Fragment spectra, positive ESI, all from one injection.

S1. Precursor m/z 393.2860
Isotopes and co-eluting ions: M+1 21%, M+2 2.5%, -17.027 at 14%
57.0701: 6 = C4H9+
112.8959: 9
209.1291: 4 = C11H17N2O2+
302.1871: 8
376.2608: 100 = C21H34N3O3+
376.2882: 5
Tentatively CC(C)(C)C(=O)Nc1cc(NC(=O)C(C)(C)C)cc(NC(=O)C(C)(C)C)c1 or a related isomer (C21H33N3O3, [M+NH4]+). Likely class: Benzene and substituted derivatives. RT = 3.6 min Energy setting: 35.
Chance of each structure for C21H33N3O3 [M+NH4]+: CC(C)(C)C(=O)Nc1cc(NC(=O)C(C)(C)C)cc(NC(=O)C(C)(C)C)c1, p=0.36 | something else, p=0.64

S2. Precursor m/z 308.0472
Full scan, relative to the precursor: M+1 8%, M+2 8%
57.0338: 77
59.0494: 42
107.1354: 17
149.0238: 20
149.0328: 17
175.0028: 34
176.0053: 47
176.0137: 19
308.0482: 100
[M+K]+ of C10H12N4O5; probably Inosine, O=c1nc[nH]c2c1ncn2C1OC(CO)C(O)C1O or a near isomer. The selected precursor is its M+1 isotope peak. RT = 3.6 min Energy setting: 35.

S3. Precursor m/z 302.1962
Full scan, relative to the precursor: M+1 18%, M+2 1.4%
62.0604: 8 = C2H8NO+
81.0703: 13 = C6H9+
84.0812: 11 = C5H10N+
102.0918: 100 = C5H12NO+
123.1173: 23 = C9H15+
128.1071: 5 = C7H14NO+
302.1971: 75 = C15H28NO5+ (precursor)
[M+H]+ of C15H27NO5; best candidate, uncertain: CC1(C)CC(OC(=O)CCC(=O)O)CC(C)(C)N1CCO. RT = 3.6 min Energy setting: 35.
Chance of each structure for C15H27NO5 [M+H]+: CC1(C)CC(OC(=O)CCC(=O)O)CC(C)(C)N1CCO, p=0.64 | CC1(C)CC(O)CC(C)(C)N1CCOC(=O)CCC(=O)O, p=0.05 | CCON1C(C)(C)CC(OC(=O)CCC(=O)O)CC1(C)C, p=0.04 | CC(O)N1C(C)(C)CC(OC(=O)CCC(=O)O)CC1(C)C, p=0.03 | something else, p=0.24

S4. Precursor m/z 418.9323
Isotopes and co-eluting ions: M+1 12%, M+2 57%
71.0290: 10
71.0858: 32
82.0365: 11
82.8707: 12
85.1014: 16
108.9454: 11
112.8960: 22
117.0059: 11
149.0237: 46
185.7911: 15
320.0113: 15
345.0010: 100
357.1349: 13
Small ions: 85.1014 C6H13+, 71.0858 C5H11+. No confident formula. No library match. RT = 3.6 min Energy setting: 35.

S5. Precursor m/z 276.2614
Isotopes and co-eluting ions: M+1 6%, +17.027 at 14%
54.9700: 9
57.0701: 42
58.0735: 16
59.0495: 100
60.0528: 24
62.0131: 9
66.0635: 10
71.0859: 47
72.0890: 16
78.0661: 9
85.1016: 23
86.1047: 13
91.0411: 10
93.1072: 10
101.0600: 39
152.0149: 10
C16H35O3+; most likely C16H34O3 as [M+H]+. No structure assigned. The selected precursor is its M+1 isotope peak. RT = 3.7 min Energy setting: 35.

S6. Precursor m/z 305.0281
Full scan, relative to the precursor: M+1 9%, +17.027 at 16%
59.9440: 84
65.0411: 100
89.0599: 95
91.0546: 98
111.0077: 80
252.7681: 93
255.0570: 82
Best ion formula, uncertain: C10H10KN4O5+. This ion alone may not settle the call. RT = 3.6 min Energy setting: 35.

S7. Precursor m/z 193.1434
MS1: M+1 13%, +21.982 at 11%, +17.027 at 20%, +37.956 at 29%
57.9917: 4
59.0495: 100 = C3H7O+
60.9373: 4
76.9602: 4
81.9898: 4
104.9847: 4
132.9145: 4
165.1421: 4
180.0160: 4
Best ion formula, uncertain: C9H21O4+. RT = 3.6 min Energy setting: 35.

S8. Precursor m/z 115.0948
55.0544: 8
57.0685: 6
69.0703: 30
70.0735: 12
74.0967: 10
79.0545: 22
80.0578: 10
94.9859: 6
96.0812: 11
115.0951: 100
[M+H]+ of C6H11NO; best candidate, uncertain: Caprolactam, OC1=NCCCCC1. The selected precursor is its M+1 isotope peak. The spectrum may be mixed. RT = 3.6 min Energy setting: 35.

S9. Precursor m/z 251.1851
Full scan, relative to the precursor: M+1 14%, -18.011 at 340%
57.0337: 22 = C3H5O+
59.0495: 100 = C3H7O+
59.8920: 5
70.9754: 5
93.0651: 5
97.0650: 5 = C6H9O+
117.0910: 7 = C6H13O2+
Tentatively Tetrapropylene glycol, CC(O)COC(C)COC(C)COC(C)CO or a related isomer (C12H26O5, [M+H]+). Likely class: Organooxygen compounds. RT = 3.6 min Energy setting: 35.
Chance of each structure for C12H26O5 [M+H]+: Tetrapropylene glycol, CC(O)COC(C)COC(C)COC(C)CO, p=0.38 | CC(O)COCC(C)OC(C)COCC(C)O, p=0.07 | 1-[2-[2-(2-hydroxypropoxy)propoxy]propoxy]propan-2-ol, CC(O)COCC(C)OCC(C)OCC(C)O, p=0.06 | 3-[3-[3-(3-hydroxypropoxy)propoxy]propoxy]propan-1-ol, OCCCOCCCOCCCOCCCO, p=0.04 | something else, p=0.45

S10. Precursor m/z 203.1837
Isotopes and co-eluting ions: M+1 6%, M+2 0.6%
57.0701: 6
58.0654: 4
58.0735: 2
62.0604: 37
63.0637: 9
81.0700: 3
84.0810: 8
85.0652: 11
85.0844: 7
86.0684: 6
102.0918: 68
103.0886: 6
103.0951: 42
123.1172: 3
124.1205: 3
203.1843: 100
Composition C11H24NO2+; not identified further. Likely class: Piperidines. The selected precursor is its M+1 isotope peak. RT = 3.6 min Energy setting: 35.

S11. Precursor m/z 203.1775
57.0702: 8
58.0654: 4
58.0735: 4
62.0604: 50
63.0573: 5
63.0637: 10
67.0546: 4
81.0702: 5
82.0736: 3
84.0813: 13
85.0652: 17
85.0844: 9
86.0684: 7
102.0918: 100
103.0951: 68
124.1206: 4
The ion at 102.0918 would be the monomer if this is a proton-bound dimer. Small ions: 102.0918 C5H12NO+, 85.0652 C5H9O+, 84.0813 C5H10N+, 62.0604 C2H8NO+, 57.0702 C4H9+. No confident formula. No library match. The spectrum may be mixed. RT = 3.6 min Energy setting: 35.

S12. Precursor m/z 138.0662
51.0165: 34
55.0293: 69 = C2H3N2+
56.0133: 100 = C2H2NO+
67.0198: 30
97.0401: 36 = C4H5N2O+
110.0351: 65 = C4H4N3O+
111.0385: 87
120.0388: 83
Best ion formula, uncertain: C6H8N3O+. The spectrum may be mixed. RT = 3.6 min Energy setting: 35.

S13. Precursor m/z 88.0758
59.0628: 4
60.0447: 100 = C2H6NO+
70.0654: 9 = C4H8N+
88.0761: 42 = C4H10NO+ (precursor)
C4H10NO+; most likely C4H9NO as [M+H]+. No structure assigned. RT = 3.6 min Energy setting: 35.
Chance of each structure for C4H9NO [M+H]+: N-ethylacetamide, CCNC(C)=O, p=0.30 | Butyramide, CCCC(N)=O, p=0.14 | something else, p=0.56

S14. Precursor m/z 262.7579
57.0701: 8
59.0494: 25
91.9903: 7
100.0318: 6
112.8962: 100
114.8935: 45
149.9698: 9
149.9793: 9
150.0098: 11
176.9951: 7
Small ions: 59.0494 C3H7O+, 57.0701 C4H9+. No confident formula. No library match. The spectrum may be mixed. RT = 3.6 min Energy setting: 35.

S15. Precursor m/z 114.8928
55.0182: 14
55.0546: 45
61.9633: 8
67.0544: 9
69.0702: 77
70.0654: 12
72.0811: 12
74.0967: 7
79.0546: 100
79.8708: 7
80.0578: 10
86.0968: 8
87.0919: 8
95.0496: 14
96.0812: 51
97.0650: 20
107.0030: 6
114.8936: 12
No confident formula. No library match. The spectrum may be mixed. RT = 3.7 min Energy setting: 35.

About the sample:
Organism: Vibrio cholerae
MS platform: Thermo Fusion Orbitrap
Study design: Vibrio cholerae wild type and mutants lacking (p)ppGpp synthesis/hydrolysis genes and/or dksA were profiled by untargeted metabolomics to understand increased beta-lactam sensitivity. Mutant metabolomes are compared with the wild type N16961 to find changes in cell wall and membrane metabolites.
Genotype: wild type
Method: hilic pos
Strain: N16961 background
Material: bacterial cells
This injection: sample source: Bacterial origin
Dataset: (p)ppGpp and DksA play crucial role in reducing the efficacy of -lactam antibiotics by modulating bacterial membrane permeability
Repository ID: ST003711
